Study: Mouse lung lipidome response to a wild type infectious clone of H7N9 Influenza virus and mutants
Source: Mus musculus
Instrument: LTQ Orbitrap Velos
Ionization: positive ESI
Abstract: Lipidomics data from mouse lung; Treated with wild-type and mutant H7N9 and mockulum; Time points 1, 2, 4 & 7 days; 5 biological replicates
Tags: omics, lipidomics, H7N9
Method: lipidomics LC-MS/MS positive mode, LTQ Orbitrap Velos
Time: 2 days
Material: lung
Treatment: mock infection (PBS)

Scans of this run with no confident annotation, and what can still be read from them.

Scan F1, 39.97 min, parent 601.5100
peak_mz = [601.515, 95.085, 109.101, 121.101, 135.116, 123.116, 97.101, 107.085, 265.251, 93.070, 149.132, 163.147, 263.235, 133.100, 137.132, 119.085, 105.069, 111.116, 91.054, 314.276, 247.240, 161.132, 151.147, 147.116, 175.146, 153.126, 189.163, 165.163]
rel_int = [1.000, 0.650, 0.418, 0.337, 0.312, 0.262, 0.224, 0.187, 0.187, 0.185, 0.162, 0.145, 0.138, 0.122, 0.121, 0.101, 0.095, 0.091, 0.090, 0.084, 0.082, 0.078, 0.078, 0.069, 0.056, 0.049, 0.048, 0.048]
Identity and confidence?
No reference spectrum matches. Formula: undetermined. Small ions: 165.163 C12H21+, 163.147 C12H19+, 161.132 C12H17+, 153.126 C10H17O+, 151.147 C11H19+, 149.132 C11H17+, 147.116 C11H15+, 137.132 C10H17+, 135.116 C10H15+, 133.100 C10H13+, 123.116 C9H15+, 121.101 C9H13+, 119.085 C9H11+, 111.116 C8H15+, 109.101 C8H13+, 107.085 C8H11+, 105.069 C8H9+, 97.101 C7H13+, 95.085 C7H11+, 93.070 C7H9+, 91.054 C7H7+.

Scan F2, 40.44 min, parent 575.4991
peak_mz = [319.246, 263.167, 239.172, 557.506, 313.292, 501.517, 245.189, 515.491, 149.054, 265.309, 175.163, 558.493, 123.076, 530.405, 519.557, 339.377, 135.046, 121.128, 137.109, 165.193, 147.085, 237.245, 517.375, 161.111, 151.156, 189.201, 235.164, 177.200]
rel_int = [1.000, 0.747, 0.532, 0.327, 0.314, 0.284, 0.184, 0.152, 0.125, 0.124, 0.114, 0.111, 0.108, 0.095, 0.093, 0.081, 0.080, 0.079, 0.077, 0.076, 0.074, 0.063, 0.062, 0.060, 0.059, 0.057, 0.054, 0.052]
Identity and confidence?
The ion is C37H67O4+. A better scan would help confirm this. Some main peaks are unassigned, so the spectrum may be mixed.

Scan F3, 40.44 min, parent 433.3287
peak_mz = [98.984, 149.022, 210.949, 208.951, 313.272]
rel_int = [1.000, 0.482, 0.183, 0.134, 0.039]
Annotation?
Ion formula probably C27H45O4+. Some main peaks are unassigned, so the spectrum may be mixed.

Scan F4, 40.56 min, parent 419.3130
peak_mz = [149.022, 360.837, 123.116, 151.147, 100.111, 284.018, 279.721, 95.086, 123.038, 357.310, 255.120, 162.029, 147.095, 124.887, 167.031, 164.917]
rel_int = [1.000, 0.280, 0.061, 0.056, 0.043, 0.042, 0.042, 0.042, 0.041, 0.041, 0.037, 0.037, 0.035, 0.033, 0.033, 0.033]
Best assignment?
C26H43O4+; most likely C26H42O4 as [M+H]+. No structure assigned. A better scan would help confirm this. (p = 0.71).
Assigned peaks: 151.147 C11H19+; 149.022 C8H5O3+; 123.116 C9H15+; 95.086 C7H11+
Candidates for C26H42O4 [M+H]+, with the chance of each: Diisononyl phthalate, CC(C)CCCCCCOC(=O)c1ccccc1C(=O)OCCCCCCC(C)C: 0.07; Octyl decyl phthalate, CCCCCCCCCCOC(=O)c1ccccc1C(=O)OCCCCCCCC: 0.05; 1-O-dodecyl 2-O-(4-methylpentyl) benzene-1,2-dicarboxylate, CCCCCCCCCCCCOC(=O)c1ccccc1C(=O)OCCCC(C)C: 0.03; Dinonyl phthalate, CCCCCCCCCOC(=O)c1ccccc1C(=O)OCCCCCCCCC: 0.03; Di(2-nonyl) phthalate, CCCCCCCC(C)OC(=O)c1ccccc1C(=O)OC(C)CCCCCCC: 0.03; none of these: 0.79

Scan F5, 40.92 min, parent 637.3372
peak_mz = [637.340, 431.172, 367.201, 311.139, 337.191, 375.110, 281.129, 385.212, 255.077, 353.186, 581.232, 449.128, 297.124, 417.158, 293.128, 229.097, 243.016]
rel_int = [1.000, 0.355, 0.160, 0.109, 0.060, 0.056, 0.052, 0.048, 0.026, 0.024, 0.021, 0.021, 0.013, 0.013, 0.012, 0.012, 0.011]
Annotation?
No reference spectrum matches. Formula candidates: C34H55O7P2+ 0.42.

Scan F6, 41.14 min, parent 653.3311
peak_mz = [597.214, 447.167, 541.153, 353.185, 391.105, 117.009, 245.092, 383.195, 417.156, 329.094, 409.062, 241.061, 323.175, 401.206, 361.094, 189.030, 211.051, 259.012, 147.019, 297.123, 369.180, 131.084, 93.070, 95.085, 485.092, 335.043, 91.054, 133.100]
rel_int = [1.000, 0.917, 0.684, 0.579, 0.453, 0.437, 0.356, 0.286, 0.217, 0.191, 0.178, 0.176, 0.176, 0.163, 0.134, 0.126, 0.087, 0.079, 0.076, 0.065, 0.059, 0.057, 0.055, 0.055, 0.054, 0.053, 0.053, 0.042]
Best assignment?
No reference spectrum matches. Formula: undetermined. Small ions: 131.084 C10H11+, 95.085 C7H11+, 93.070 C7H9+, 91.054 C7H7+.

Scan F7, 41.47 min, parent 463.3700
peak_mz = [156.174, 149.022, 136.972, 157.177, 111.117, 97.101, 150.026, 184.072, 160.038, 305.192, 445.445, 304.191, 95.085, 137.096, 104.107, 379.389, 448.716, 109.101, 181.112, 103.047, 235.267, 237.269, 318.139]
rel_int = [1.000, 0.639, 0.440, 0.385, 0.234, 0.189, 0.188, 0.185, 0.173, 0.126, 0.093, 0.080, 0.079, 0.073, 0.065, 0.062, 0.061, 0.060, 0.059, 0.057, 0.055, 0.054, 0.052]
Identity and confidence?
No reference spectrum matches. Formula: undetermined. Small ions: 156.174 C10H22N+, 111.117 C8H15+, 109.101 C8H13+, 104.107 C5H14NO+, 97.101 C7H13+, 95.085 C7H11+.

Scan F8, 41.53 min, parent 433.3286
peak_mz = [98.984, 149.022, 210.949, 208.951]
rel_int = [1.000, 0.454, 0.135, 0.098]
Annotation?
Ion formula probably C27H45O4+. Some main peaks are unassigned, so the spectrum may be mixed.

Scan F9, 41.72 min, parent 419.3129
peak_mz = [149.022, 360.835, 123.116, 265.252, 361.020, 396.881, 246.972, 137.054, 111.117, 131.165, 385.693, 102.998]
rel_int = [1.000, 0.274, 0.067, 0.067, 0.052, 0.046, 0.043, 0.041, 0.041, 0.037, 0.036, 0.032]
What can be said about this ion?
C26H43O4+; most likely C26H42O4 as [M+H]+. No structure assigned. A better scan would help confirm this. (p = 0.81).
Assigned peaks: 265.252 C18H33O+; 149.022 C8H5O3+; 123.116 C9H15+; 111.117 C8H15+
Candidates for C26H42O4 [M+H]+, with the chance of each: Diisononyl phthalate, CC(C)CCCCCCOC(=O)c1ccccc1C(=O)OCCCCCCC(C)C: 0.30; Octyl decyl phthalate, CCCCCCCCCCOC(=O)c1ccccc1C(=O)OCCCCCCCC: 0.03; none of these: 0.67

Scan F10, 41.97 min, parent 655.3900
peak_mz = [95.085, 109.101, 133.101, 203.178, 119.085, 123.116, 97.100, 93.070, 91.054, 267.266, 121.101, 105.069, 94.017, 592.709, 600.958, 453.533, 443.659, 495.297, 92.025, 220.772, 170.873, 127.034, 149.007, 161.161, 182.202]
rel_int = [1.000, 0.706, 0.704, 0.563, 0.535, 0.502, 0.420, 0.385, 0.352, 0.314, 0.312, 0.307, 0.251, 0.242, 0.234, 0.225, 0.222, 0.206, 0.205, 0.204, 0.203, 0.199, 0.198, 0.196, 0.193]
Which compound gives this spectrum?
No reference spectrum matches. Formula candidates: C37H55N2O8+ 0.11. Small ions: 133.101 C10H13+, 123.116 C9H15+, 121.101 C9H13+, 119.085 C9H11+, 109.101 C8H13+, 105.069 C8H9+, 97.100 C7H13+, 95.085 C7H11+, 93.070 C7H9+, 91.054 C7H7+. Often a marker: 91.054 (benzyl or tropylium); isomers are possible.

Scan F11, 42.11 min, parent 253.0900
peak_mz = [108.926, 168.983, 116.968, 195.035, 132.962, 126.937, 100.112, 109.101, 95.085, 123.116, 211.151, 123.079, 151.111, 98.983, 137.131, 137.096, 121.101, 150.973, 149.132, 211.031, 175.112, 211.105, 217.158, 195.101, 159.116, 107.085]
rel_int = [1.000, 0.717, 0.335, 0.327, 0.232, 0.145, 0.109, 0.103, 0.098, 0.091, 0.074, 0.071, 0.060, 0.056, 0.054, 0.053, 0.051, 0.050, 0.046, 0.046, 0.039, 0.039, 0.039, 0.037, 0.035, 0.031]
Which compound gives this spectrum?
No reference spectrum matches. Formula: undetermined. Small ions: 151.111 C10H15O+, 123.116 C9H15+, 123.079 C8H11O+, 121.101 C9H13+, 109.101 C8H13+, 95.085 C7H11+.

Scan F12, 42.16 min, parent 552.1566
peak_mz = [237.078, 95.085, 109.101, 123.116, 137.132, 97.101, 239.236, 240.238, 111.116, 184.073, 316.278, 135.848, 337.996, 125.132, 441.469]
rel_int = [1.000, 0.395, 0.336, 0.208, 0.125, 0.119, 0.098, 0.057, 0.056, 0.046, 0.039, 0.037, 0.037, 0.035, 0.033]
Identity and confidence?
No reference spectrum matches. Formula candidates: C20H31N3O13P+ 0.13. Small ions: 137.132 C10H17+, 123.116 C9H15+, 111.116 C8H15+, 109.101 C8H13+, 97.101 C7H13+, 95.085 C7H11+.

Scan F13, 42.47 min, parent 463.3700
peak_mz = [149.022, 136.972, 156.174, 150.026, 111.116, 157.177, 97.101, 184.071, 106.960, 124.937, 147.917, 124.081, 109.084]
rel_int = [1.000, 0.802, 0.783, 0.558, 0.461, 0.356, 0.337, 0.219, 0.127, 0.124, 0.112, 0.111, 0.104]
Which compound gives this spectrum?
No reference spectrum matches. Formula: undetermined. Small ions: 156.174 C10H22N+, 111.116 C8H15+, 97.101 C7H13+.

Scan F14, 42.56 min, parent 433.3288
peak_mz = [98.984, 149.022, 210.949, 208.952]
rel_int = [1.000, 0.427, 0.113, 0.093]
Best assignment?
Ion formula probably C27H45O4+. Some main peaks are unassigned, so the spectrum may be mixed.

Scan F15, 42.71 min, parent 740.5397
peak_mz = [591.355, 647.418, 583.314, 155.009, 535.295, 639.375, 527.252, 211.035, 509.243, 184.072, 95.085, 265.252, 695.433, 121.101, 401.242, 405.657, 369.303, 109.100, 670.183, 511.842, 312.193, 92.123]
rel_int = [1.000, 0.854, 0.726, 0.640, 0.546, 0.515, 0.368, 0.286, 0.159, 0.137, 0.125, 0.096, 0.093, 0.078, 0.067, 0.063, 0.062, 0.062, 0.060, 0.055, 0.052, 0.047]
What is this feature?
Ion formula probably C38H79NO10P+. This ion alone may not settle the call. Some main peaks are unassigned, so the spectrum may be mixed.

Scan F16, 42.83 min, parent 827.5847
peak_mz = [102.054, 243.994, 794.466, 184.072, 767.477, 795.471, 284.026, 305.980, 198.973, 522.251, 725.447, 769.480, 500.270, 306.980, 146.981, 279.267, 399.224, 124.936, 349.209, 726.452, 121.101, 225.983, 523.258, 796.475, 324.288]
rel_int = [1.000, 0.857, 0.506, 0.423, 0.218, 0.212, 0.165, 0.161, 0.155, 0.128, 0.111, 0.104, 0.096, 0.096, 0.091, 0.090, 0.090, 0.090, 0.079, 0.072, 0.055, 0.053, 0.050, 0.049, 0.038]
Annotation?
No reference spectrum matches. Formula: undetermined. Small ions: 121.101 C9H13+, 102.054 C4H8NO2+.

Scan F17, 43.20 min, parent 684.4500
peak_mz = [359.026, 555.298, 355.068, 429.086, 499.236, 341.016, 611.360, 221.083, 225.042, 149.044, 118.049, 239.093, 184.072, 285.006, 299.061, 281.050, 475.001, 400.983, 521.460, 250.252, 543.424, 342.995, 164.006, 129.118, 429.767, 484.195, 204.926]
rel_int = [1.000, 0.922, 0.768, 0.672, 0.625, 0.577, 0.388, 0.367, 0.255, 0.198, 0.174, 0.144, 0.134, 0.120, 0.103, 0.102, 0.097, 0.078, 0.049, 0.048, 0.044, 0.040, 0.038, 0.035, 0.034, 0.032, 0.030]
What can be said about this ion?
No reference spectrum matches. Formula: undetermined. Small ions: 149.044 C5H9O5+, 118.049 C4H8NO3+.

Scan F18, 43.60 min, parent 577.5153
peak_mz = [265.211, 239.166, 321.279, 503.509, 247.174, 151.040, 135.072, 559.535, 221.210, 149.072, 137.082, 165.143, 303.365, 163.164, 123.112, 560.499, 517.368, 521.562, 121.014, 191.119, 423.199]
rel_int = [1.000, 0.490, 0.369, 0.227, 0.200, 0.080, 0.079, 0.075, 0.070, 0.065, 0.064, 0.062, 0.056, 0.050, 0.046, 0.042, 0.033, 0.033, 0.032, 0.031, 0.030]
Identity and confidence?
The ion is C37H69O4+. A better scan would help confirm this.

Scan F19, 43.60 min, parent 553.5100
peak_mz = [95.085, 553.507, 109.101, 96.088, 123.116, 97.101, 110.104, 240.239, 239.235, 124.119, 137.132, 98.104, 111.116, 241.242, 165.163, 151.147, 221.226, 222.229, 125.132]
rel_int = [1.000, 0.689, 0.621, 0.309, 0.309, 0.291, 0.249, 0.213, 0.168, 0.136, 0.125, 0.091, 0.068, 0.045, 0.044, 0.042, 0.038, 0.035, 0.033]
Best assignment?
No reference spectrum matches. Formula: undetermined. Small ions: 137.132 C10H17+, 123.116 C9H15+, 111.116 C8H15+, 109.101 C8H13+, 97.101 C7H13+, 95.085 C7H11+.
